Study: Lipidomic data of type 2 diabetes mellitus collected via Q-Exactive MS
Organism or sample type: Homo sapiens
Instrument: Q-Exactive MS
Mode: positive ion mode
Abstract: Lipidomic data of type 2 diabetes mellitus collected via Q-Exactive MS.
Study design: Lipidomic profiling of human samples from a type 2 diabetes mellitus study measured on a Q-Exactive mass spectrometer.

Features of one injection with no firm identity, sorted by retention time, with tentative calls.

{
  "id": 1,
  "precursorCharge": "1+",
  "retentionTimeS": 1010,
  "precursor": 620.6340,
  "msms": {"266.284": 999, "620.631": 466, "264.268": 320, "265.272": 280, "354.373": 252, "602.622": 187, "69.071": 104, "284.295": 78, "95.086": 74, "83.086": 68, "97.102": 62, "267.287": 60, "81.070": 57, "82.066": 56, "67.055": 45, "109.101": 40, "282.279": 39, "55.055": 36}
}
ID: Composition C41H82NO2+; not identified further.

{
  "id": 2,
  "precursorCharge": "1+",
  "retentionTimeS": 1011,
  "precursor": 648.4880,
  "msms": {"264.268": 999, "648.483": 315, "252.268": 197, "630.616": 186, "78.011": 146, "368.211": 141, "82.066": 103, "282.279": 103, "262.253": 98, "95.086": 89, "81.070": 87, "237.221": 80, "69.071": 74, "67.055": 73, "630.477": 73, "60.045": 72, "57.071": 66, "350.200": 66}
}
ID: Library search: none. Formula: undetermined. Fragments with one fitting formula: 95.086 C7H11+, 82.066 C5H8N+, 81.070 C6H9+, 69.071 C5H9+, 67.055 C5H7+.

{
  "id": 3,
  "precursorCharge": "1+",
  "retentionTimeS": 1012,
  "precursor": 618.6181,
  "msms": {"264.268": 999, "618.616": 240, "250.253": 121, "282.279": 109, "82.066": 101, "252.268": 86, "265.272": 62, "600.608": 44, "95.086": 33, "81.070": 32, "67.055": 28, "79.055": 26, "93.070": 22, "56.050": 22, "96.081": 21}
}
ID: Composition C41H80NO2+; not identified further.

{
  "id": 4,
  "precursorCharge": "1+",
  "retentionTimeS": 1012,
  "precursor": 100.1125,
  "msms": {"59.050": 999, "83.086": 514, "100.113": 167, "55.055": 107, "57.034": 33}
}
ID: Composition C6H14N+; not identified further. Much of the strong signal is not assigned to this ion.

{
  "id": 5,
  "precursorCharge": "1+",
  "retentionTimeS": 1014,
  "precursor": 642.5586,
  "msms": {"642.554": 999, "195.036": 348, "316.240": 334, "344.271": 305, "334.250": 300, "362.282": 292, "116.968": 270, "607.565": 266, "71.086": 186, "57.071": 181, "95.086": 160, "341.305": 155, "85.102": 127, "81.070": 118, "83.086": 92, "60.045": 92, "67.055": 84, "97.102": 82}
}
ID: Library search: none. Tentative formulas, best first: C38H77NO4P+ (score 0.13, explains 67%). Fragments with one fitting formula: 97.102 C7H13+, 95.086 C7H11+, 85.102 C6H13+, 83.086 C6H11+, 81.070 C6H9+, 71.086 C5H11+, 67.055 C5H7+.

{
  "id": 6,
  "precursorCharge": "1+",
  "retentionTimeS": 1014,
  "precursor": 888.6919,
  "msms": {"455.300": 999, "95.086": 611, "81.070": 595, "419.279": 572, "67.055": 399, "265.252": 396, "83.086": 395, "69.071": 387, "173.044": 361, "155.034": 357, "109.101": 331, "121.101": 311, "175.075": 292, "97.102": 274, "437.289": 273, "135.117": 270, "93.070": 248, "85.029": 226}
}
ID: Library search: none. Formula: undetermined. Fragments with one fitting formula: 135.117 C10H15+, 121.101 C9H13+, 109.101 C8H13+, 97.102 C7H13+, 95.086 C7H11+, 93.070 C7H9+, 85.029 C4H5O2+, 83.086 C6H11+, 81.070 C6H9+, 69.071 C5H9+, 67.055 C5H7+.

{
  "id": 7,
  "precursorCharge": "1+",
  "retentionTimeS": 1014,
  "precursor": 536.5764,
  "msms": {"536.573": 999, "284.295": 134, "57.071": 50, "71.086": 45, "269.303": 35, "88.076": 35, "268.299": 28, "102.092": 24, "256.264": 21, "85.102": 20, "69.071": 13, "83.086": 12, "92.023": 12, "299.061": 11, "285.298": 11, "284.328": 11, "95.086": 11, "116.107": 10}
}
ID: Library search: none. Formula: undetermined. Fragments with one fitting formula: 102.092 C5H12NO+, 95.086 C7H11+, 88.076 C4H10NO+, 85.102 C6H13+, 83.086 C6H11+, 71.086 C5H11+, 69.071 C5H9+.

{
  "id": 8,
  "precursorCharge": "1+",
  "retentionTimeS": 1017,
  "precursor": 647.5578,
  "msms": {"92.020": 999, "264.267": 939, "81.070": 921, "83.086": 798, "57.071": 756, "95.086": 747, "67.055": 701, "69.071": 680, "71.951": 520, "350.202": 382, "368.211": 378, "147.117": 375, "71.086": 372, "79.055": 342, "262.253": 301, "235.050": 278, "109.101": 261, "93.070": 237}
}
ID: Composition C39H76NaO5+; not identified further. (p = 0.93).
Assigned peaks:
57.071 C4H9+
67.055 C5H7+
69.071 C5H9+
71.086 C5H11+
79.055 C6H7+
81.070 C6H9+
83.086 C6H11+
93.070 C7H9+
95.086 C7H11+
109.101 C8H13+
147.117 C11H15+

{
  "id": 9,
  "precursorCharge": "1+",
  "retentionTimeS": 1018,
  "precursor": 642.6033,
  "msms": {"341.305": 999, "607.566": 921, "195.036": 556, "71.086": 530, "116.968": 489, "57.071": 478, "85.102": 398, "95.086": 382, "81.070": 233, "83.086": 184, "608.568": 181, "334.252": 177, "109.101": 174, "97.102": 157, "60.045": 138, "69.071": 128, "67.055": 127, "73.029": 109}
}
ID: Composition C39H80NO5+; not identified further.

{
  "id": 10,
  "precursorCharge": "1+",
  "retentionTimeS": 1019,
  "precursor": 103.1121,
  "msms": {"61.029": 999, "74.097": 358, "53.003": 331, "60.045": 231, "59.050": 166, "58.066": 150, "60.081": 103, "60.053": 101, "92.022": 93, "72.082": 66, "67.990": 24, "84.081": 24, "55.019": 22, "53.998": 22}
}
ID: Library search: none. Formula: undetermined. Fragments with one fitting formula: 74.097 C4H12N+, 72.082 C4H10N+.

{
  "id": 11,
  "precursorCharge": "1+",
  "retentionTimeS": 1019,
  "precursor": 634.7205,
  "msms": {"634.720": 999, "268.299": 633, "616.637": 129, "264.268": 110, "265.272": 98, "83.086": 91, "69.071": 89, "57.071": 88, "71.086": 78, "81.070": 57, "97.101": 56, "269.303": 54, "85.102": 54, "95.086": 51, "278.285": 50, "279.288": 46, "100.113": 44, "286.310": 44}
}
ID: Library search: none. Formula: undetermined. Fragments with one fitting formula: 100.113 C6H14N+, 97.101 C7H13+, 95.086 C7H11+, 85.102 C6H13+, 83.086 C6H11+, 81.070 C6H9+, 71.086 C5H11+, 69.071 C5H9+.

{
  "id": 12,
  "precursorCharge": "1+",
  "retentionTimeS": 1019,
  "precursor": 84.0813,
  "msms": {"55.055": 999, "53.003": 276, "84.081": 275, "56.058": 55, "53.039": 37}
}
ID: Best ion formula, uncertain: C5H10N+. (p = 0.85).
Assigned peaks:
55.055 C4H7+ (loss of CH3N)
84.081 C5H10N+ precursor

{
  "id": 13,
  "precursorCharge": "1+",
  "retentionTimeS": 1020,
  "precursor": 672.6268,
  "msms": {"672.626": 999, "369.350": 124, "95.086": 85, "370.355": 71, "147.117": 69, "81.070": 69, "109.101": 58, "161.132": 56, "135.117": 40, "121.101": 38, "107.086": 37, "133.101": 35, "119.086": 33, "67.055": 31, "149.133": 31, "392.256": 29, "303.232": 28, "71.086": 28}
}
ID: Tentatively the lipid Cer 42:1;O2 (C42H83NO3, [M+Na]+). This ion alone may not settle the call. (p = 0.55).
Assigned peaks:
67.055 C5H7+
71.086 C5H11+
81.070 C6H9+
95.086 C7H11+
107.086 C8H11+
109.101 C8H13+
119.086 C9H11+
121.101 C9H13+
133.101 C10H13+
135.117 C10H15+
147.117 C11H15+
149.133 C11H17+
672.626 C42H83NNaO3+ precursor

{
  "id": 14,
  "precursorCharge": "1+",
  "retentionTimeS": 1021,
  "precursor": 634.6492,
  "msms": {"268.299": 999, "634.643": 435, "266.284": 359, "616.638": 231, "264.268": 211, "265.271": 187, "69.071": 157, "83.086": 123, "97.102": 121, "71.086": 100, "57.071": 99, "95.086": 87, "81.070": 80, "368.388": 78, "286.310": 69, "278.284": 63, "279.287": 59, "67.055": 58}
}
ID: Composition C42H84NO2+; not identified further.

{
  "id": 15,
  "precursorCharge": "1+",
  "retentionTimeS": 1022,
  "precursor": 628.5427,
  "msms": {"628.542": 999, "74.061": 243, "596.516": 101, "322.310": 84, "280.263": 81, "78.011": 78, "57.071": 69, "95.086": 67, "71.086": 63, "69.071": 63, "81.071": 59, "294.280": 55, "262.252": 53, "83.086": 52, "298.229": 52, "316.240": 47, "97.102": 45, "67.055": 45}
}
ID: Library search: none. Formula: undetermined. Fragments with one fitting formula: 97.102 C7H13+, 95.086 C7H11+, 83.086 C6H11+, 81.071 C6H9+, 74.061 C3H8NO+, 71.086 C5H11+, 69.071 C5H9+, 67.055 C5H7+.

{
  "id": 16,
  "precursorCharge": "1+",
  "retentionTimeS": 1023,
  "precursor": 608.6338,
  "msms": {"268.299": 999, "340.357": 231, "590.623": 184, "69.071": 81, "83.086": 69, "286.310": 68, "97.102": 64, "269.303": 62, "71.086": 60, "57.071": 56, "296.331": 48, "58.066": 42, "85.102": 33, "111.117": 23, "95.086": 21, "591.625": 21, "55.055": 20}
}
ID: Composition C40H82NO2+; not identified further.

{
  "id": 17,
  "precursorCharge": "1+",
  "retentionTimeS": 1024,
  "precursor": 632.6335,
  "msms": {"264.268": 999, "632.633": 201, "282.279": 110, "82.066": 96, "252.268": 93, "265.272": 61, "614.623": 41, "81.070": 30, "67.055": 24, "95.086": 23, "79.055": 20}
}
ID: Composition C42H82NO2+; not identified further.

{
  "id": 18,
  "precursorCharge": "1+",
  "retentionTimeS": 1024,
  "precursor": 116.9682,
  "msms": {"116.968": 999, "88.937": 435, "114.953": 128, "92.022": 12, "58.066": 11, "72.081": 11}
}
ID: Likely inorganic or metal-containing ion. (p = 0.80)

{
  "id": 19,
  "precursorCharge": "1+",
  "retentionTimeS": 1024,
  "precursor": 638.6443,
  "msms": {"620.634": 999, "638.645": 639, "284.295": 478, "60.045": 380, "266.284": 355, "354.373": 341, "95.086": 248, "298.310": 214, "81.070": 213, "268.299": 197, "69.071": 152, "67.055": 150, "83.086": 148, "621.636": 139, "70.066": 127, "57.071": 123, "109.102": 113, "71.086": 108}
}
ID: Composition C41H84NO3+; not identified further.

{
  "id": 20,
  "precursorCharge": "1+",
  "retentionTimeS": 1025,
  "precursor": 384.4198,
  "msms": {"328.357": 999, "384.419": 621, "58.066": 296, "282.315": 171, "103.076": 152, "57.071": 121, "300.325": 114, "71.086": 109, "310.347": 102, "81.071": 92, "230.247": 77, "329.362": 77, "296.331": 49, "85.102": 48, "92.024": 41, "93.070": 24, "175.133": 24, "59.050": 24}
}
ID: Composition C25H54NO+; not identified further.

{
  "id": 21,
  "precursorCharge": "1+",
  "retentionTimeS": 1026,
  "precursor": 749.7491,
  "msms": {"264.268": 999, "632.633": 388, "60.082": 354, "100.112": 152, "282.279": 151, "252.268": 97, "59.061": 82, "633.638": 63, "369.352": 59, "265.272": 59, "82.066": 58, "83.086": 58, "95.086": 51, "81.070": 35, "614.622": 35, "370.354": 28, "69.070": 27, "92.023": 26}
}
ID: Best ion formula, uncertain: C48H97N2O3+.

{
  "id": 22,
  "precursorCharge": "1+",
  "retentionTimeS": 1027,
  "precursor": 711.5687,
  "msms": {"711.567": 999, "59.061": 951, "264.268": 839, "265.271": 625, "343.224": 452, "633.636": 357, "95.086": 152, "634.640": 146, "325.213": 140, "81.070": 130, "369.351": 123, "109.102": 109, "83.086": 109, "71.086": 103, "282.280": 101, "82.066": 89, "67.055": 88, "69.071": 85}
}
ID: Composition C47H76NaO3+; not identified further. This ion alone may not settle the call. Much of the strong signal is not assigned to this ion.

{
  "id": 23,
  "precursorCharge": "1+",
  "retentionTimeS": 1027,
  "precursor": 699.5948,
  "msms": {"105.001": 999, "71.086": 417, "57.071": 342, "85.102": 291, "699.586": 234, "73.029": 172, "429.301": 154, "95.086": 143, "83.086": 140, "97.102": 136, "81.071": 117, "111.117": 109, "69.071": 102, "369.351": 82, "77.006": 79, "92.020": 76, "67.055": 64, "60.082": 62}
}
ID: Best ion formula, uncertain: C42H83O5S+. (p = 0.72).
Possible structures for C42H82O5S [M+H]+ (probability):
octadecyl 3-(3-octadecoxy-3-oxopropyl)sulfinylpropanoate, CCCCCCCCCCCCCCCCCCOC(=O)CCS(=O)CCC(=O)OCCCCCCCCCCCCCCCCCC 26%
not listed 74%
Assigned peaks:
57.071 C4H9+
67.055 C5H7+
69.071 C5H9+
71.086 C5H11+
73.029 C3H5O2+
77.006 C2H5OS+
81.071 C6H9+
83.086 C6H11+
85.102 C6H13+
95.086 C7H11+
97.102 C7H13+
105.001 C3H5O2S+
111.117 C8H15+

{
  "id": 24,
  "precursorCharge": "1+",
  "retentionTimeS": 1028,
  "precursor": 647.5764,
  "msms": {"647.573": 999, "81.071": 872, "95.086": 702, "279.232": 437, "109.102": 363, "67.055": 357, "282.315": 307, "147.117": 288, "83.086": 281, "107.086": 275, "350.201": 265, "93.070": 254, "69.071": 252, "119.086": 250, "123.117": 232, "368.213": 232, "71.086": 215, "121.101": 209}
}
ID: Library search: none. Formula: undetermined. Fragments with one fitting formula: 123.117 C9H15+, 121.101 C9H13+, 119.086 C9H11+, 109.102 C8H13+, 107.086 C8H11+, 95.086 C7H11+, 93.070 C7H9+, 83.086 C6H11+, 81.071 C6H9+, 71.086 C5H11+, 69.071 C5H9+.

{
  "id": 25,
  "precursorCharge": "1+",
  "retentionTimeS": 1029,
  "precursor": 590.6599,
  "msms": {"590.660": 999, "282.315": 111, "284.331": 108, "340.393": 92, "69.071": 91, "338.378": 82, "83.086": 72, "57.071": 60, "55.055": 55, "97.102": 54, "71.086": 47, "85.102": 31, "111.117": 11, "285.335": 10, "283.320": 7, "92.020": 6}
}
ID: Ion C41H84N+, likely [M]+ of C41H84N; structure open. (p = 0.73).
Possible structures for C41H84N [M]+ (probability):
[(Z)-docos-13-enyl]-heptadecyl-dimethylazanium, CCCCCCCCC=CCCCCCCCCCCCC[N+](C)(C)CCCCCCCCCCCCCCCCC 21%
not listed 79%
Assigned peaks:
55.055 C4H7+
57.071 C4H9+
69.071 C5H9+
71.086 C5H11+
83.086 C6H11+
85.102 C6H13+
97.102 C7H13+
111.117 C8H15+
590.660 C41H84N+ precursor
